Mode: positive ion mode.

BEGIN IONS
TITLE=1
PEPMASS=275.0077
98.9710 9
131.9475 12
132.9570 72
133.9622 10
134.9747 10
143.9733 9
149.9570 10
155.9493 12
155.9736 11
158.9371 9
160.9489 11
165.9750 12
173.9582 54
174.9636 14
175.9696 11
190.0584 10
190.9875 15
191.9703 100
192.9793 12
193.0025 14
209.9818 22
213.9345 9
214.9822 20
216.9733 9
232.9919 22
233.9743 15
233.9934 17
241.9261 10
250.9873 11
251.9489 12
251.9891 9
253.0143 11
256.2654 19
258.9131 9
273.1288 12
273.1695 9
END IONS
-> Reads as inorganic or metal-containing ion. Confidence 0.65. Eluted at 14.3 min.

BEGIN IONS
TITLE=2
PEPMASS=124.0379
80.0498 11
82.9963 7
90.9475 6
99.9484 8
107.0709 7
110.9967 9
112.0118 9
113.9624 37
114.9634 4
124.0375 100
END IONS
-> Reads as inorganic or metal-containing ion. A better scan would help confirm this. Confidence 0.77. Eluted at 14.3 min.

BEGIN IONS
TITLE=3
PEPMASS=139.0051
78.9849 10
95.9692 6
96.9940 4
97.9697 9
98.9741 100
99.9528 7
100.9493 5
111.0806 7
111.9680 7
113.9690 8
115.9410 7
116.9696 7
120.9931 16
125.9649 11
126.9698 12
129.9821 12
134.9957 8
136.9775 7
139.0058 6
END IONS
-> Reads as inorganic or metal-containing ion. Confidence 0.65. Eluted at 14.4 min.

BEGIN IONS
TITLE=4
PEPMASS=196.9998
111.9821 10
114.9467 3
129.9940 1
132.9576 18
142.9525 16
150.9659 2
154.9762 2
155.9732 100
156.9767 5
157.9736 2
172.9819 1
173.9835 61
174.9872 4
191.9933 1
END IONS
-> Reads as inorganic or metal-containing ion. Confidence 0.80. Eluted at 14.4 min.

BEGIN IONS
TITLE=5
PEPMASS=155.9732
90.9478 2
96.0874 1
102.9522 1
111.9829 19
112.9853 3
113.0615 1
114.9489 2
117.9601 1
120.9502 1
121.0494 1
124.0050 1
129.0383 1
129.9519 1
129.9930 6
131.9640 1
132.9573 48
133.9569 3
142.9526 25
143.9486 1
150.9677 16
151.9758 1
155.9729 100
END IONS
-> Reads as inorganic or metal-containing ion. Confidence 0.80. Eluted at 14.5 min.

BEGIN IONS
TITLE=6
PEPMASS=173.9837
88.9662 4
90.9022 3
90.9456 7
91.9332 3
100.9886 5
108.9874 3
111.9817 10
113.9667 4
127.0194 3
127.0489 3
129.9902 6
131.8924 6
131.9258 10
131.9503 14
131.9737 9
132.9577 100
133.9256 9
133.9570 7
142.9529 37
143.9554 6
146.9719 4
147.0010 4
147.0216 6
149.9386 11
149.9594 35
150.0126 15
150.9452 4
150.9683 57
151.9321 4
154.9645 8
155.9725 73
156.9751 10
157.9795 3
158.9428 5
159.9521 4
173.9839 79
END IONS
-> Reads as inorganic or metal-containing ion. Confidence 0.80. Eluted at 14.5 min.

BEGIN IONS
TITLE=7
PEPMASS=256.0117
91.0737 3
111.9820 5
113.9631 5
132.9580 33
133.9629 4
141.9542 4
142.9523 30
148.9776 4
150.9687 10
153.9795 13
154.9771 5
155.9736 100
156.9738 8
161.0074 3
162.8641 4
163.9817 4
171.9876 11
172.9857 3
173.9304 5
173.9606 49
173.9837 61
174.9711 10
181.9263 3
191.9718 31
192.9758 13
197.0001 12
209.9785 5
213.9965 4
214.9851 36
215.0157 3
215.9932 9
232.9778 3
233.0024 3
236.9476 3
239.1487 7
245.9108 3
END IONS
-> Reads as inorganic or metal-containing ion. Confidence 0.80. Eluted at 14.5 min.

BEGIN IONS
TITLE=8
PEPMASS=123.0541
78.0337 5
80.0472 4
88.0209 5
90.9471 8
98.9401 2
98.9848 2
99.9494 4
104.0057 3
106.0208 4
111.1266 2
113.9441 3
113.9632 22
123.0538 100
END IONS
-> Tentative composition C6H7N2O+. Eluted at 14.5 min.

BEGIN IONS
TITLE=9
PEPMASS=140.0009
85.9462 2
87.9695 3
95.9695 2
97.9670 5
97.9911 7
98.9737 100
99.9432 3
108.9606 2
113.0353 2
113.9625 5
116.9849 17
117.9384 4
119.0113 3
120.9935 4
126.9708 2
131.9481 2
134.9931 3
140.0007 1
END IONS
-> Reads as inorganic or metal-containing ion. Confidence 0.80. Eluted at 14.6 min.

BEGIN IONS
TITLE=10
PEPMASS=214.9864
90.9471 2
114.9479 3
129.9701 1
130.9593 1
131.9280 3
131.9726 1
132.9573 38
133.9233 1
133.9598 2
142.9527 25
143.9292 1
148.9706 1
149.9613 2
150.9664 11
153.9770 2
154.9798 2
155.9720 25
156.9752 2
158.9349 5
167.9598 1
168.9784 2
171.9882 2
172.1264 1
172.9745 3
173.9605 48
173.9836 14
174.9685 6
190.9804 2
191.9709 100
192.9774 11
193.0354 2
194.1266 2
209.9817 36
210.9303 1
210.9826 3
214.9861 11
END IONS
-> Reads as inorganic or metal-containing ion. Confidence 0.80. Eluted at 14.6 min.

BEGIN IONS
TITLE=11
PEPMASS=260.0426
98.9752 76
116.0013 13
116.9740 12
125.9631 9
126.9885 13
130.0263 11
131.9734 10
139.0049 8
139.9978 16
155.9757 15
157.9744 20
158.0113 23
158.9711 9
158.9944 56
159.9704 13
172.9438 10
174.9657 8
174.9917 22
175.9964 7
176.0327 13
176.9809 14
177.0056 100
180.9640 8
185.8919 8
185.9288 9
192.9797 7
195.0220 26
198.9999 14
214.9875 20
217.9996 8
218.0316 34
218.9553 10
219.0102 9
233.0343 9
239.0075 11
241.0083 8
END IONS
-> Likely calcium adduct ion: CaC8H14NO6+. A better scan would help confirm this. Confidence 0.93. Eluted at 14.7 min.

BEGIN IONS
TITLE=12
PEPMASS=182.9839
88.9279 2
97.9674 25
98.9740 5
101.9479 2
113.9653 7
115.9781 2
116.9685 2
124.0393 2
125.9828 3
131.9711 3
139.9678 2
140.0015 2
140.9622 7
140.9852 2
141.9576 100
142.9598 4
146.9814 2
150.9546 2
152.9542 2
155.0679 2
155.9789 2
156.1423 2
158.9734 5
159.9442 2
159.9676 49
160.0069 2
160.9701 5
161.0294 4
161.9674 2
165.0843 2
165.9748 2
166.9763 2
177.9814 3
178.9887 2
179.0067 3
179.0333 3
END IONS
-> Reads as inorganic or metal-containing ion. Confidence 0.80. Eluted at 14.7 min.

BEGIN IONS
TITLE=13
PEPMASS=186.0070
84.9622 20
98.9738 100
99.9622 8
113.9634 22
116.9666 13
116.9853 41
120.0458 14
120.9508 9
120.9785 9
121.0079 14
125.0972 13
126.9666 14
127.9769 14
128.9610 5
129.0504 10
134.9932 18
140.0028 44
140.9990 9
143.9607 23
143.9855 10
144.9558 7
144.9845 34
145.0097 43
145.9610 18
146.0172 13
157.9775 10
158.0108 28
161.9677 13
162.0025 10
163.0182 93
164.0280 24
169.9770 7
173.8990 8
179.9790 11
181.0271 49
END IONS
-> Likely calcium adduct ion: CaC6H7N2ONa+. A better scan would help confirm this. Confidence 0.89. Eluted at 14.8 min.

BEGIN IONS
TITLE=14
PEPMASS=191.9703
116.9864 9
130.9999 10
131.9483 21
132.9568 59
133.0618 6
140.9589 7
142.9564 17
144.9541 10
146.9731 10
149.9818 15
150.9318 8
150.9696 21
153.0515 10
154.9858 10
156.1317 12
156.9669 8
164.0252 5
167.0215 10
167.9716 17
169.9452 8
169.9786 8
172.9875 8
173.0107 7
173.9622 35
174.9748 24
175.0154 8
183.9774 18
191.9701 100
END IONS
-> Reads as inorganic or metal-containing ion. Confidence 0.65. Eluted at 14.8 min.

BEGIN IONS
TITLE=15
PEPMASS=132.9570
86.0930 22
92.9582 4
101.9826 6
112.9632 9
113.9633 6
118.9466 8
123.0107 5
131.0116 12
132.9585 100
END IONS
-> Likely iron adduct ion: FeC2H5O3+. A better scan would help confirm this. Confidence 0.91. Eluted at 14.8 min.

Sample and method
Species: Mus musculus
Mass spectrometer: maXis
Study: CalTech murine model autism study
Keywords: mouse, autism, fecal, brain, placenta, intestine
